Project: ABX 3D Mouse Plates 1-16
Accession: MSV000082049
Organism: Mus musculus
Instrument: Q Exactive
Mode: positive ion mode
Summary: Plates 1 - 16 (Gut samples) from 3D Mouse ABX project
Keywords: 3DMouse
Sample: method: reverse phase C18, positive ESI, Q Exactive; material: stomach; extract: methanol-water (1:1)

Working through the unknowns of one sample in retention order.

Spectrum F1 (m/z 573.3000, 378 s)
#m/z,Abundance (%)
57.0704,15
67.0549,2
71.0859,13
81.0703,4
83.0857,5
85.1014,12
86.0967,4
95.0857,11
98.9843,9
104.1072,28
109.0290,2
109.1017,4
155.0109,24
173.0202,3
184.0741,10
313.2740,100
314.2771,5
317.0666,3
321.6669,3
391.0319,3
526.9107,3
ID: Tentatively the lipid LPI 16:0 (C25H49O12P, [M+H]+). Estimated probability 0.60.
Peak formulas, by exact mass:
  m/z 313.2740 C19H37O3+
  m/z 184.0741 C9H12O4+•
  m/z 155.0109 C3H8O5P+
  m/z 98.9843 H4O4P+
  m/z 95.0857 C7H11+
  m/z 85.1014 C6H13+
  m/z 83.0857 C6H11+
  m/z 81.0703 C6H9+
  m/z 71.0859 C5H11+
  m/z 57.0704 C4H9+

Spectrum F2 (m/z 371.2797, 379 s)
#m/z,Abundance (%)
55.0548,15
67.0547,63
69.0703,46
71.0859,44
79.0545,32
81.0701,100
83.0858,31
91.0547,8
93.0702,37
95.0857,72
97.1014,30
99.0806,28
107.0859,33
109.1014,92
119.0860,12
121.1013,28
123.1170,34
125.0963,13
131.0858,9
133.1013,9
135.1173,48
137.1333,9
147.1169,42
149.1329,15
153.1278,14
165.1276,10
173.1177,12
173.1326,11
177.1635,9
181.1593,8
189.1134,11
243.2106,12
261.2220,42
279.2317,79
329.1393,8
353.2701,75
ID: Ion C21H39O5+, likely [M+H]+ of C21H38O5; structure open. Estimated probability 0.70.
Peak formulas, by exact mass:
  m/z 353.2701 C21H37O4+ (loss of H2O)
  m/z 279.2317 C18H31O2+ (loss of C3H8O3)
  m/z 261.2220 C18H29O+
  m/z 243.2106 C18H27+
  m/z 189.1134 C9H17O4+
  m/z 181.1593 C12H21O+
  m/z 177.1635 C13H21+
  m/z 173.1326 C13H17+
  m/z 173.1177 C9H17O3+
  m/z 165.1276 C11H17O+
  m/z 153.1278 C10H17O+
  m/z 149.1329 C11H17+
  m/z 147.1169 C11H15+
  m/z 137.1333 C10H17+
  m/z 135.1173 C10H15+
  m/z 133.1013 C10H13+
  m/z 131.0858 C10H11+
  m/z 125.0963 C8H13O+
  m/z 123.1170 C9H15+
  m/z 121.1013 C9H13+
  m/z 119.0860 C9H11+
  m/z 109.1014 C8H13+
  m/z 107.0859 C8H11+
  m/z 99.0806 C6H11O+
  m/z 97.1014 C7H13+
  m/z 95.0857 C7H11+
  m/z 93.0702 C7H9+
  m/z 91.0547 C7H7+
  m/z 83.0858 C6H11+
  m/z 81.0701 C6H9+
  m/z 79.0545 C6H7+
  m/z 71.0859 C5H11+
  m/z 69.0703 C5H9+
  m/z 67.0547 C5H7+
  m/z 55.0548 C4H7+

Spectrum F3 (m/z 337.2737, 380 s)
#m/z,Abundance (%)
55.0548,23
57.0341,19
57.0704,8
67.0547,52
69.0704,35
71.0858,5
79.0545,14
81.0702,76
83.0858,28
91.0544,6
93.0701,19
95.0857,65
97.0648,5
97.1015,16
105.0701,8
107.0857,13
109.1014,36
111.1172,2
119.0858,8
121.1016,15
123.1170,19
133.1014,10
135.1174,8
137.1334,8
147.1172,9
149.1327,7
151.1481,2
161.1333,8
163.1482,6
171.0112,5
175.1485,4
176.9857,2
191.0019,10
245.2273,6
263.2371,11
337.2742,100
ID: Likely the lipid MG 18:2 (C21H38O4, [M+H-H2O]+). Estimated probability 0.70.
Peak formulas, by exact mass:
  m/z 337.2742 precursor
  m/z 263.2371 C18H31O+ (loss of C3H6O2)
  m/z 245.2273 C18H29+ (loss of C3H8O3)
  m/z 175.1485 C13H19+
  m/z 163.1482 C12H19+
  m/z 161.1333 C12H17+
  m/z 149.1327 C11H17+
  m/z 147.1172 C11H15+
  m/z 137.1334 C10H17+
  m/z 135.1174 C10H15+
  m/z 133.1014 C10H13+
  m/z 123.1170 C9H15+
  m/z 121.1016 C9H13+
  m/z 119.0858 C9H11+
  m/z 109.1014 C8H13+
  m/z 107.0857 C8H11+
  m/z 105.0701 C8H9+
  m/z 97.1015 C7H13+
  m/z 97.0648 C6H9O+
  m/z 95.0857 C7H11+
  m/z 93.0701 C7H9+
  m/z 91.0544 C7H7+
  m/z 83.0858 C6H11+
  m/z 81.0702 C6H9+
  m/z 79.0545 C6H7+
  m/z 71.0858 C5H11+
  m/z 69.0704 C5H9+
  m/z 67.0547 C5H7+
  m/z 57.0704 C4H9+
  m/z 57.0341 C3H5O+
  m/z 55.0548 C4H7+
